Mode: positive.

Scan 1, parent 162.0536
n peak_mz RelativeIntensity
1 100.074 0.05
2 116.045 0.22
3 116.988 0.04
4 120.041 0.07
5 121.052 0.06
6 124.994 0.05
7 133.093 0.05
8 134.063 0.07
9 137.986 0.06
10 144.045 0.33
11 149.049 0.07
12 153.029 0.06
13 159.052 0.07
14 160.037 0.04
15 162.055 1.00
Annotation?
Best ion formula, uncertain: C9H8NO2+. A better scan would help confirm this. Eluted at 0.7 min.

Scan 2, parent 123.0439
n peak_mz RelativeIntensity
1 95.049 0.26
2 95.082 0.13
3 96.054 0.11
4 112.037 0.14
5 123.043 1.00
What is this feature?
C7H7O2+; most likely C7H6O2 as [M+H]+. No structure assigned. Eluted at 1.6 min.

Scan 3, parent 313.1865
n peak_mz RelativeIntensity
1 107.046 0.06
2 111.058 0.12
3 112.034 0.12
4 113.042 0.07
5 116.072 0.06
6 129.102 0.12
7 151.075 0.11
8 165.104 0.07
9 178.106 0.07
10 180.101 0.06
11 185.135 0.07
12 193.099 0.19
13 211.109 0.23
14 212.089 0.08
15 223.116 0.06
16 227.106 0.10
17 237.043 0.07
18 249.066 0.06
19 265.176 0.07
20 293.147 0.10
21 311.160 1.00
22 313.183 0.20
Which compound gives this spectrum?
No formula scored well. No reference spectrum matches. Eluted at 2.3 min.

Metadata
Organism or sample type: Homo sapiens
Acquired on: maXis
Extract: methanol-water (1:1)
Method: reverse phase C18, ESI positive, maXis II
Material: feces
Clinical group: healthy
Project: twin study
